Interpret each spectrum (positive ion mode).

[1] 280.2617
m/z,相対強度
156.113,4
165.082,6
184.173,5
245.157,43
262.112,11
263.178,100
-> The ion is C18H34NO+. This scan alone may not settle the call. Much of the strong signal is not assigned to this ion. RT 85.6 min.

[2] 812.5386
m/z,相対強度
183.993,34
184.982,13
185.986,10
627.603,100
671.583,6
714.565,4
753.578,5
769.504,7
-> The ion is C44H79NO10P+. This scan alone may not settle the call. RT 53.1 min.

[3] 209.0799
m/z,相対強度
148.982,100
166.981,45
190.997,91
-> Ion formula probably C11H13O4+. Much of the strong signal is not assigned to this ion. RT 14.2 min.

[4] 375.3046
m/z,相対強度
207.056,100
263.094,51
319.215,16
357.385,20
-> Ion formula probably C28H39+. This scan alone may not settle the call. Much of the strong signal is not assigned to this ion. RT 35.9 min.

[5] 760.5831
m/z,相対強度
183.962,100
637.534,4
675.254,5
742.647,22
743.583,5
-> Ion formula probably C42H83NO8P+. This scan alone may not settle the call. Much of the strong signal is not assigned to this ion. RT 40.2 min.

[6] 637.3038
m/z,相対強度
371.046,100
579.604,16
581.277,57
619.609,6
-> Ranked ion formulas (unconfirmed): C29H49O15+ (57% of fragment height). Top candidate: [M+H]+ of C29H48O15. If C29H49O15+: fragments: 581.277 C26H45O14+, 371.046 C11H15O14+. RT 49.1 min.

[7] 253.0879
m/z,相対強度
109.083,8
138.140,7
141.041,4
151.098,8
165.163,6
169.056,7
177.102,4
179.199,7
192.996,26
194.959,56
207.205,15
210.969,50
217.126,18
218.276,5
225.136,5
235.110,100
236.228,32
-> Low-mass fragments fit 151.098 C7H11N4+. RT 27.6 min.

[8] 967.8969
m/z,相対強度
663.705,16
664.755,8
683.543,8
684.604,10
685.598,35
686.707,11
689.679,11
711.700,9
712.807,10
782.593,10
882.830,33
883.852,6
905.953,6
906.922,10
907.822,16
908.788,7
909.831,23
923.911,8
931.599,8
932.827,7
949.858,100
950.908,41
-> Ion formula probably C62H120NaO5+. This ion alone may not settle the call. RT 75.2 min.

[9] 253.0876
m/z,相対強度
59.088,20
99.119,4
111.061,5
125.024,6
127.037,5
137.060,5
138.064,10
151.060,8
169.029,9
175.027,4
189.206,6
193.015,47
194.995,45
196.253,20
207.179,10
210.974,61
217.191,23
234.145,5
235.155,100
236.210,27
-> Low-mass fragments fit 125.024 C6H5O3+. RT 34.1 min.

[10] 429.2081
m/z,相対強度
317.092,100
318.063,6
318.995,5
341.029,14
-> The ion is C20H38NaO4S2+. This ion alone may not settle the call. RT 31.9 min.

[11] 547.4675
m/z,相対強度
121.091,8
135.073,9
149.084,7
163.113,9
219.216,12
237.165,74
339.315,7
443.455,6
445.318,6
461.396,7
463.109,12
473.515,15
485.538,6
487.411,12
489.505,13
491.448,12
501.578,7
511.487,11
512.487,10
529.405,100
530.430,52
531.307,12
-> The ion is C35H63O4+. This scan alone may not settle the call. RT 39.2 min.

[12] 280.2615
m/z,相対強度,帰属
95.085,14,C7H11+
97.101,9,C7H13+
109.101,17,C8H13+
114.091,8,C6H12NO+
121.101,9,C9H13+
123.116,14,C9H15+
128.107,9,C7H14NO+
135.117,11,C10H15+
137.132,10,C10H17+
142.122,8,C8H16NO+
147.117,9,C11H15+
149.132,13,C11H17+
151.148,9,C11H19+
161.132,10,
163.148,9,C12H19+
165.164,8,C12H21+
175.148,8,
179.179,9,C13H23+
184.169,7,C11H22NO+ loss of C7H12
245.226,72,C18H29+ loss of H2O + NH3
263.237,90,C18H31O+ loss of NH3
280.263,100,C18H34NO+ precursor
-> Ion C18H34NO+, likely [M+H]+ of C18H33NO; structure open. Class: Fatty Acyls. Confidence 0.88. RT 82.1 min.

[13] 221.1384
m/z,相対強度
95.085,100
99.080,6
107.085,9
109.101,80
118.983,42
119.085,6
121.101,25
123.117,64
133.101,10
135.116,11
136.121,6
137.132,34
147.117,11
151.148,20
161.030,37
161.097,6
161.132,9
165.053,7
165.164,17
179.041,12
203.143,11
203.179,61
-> Low-mass fragments fit 151.148 C11H19+. Ranked ion formulas (unconfirmed): C11H17N4O+ (55% of fragment height). RT 22.0 min.

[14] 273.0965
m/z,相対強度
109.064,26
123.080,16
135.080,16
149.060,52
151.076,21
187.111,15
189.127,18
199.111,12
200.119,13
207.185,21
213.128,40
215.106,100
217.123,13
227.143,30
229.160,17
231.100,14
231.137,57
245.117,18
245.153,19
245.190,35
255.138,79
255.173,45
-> Low-mass fragments fit 151.076 C9H11O2+, 135.080 C9H11O+, 123.080 C8H11O+, 109.064 C7H9O+. RT 6.7 min.

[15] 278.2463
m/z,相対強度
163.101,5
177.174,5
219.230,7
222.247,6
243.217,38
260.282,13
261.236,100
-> The ion is C18H32NO+. This scan alone may not settle the call. Much of the strong signal is not assigned to this ion. RT 22.0 min.

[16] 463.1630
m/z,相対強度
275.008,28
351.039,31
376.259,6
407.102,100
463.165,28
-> Losses from the precursor: C4H8 to 407.102. Ranked ion formulas (unconfirmed): C20H33O8P2+ (91% of fragment height). RT 9.3 min.

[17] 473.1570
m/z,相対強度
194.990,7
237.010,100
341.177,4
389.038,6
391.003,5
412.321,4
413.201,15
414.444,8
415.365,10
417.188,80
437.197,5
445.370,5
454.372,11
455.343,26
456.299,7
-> Unassigned. RT 79.0 min.

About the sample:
Organism or sample type: Homo sapiens
Acquired on: LTQ Orbitrap Velos
Study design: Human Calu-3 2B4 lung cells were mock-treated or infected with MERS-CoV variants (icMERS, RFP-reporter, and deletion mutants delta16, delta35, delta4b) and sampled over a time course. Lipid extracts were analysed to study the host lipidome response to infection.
Sample metadata: treatment: MERS-CoV delta16 mutant infection; time: 18 hours; method: lipidomics, positive mode; material: Calu-3 2B4 cells
Title: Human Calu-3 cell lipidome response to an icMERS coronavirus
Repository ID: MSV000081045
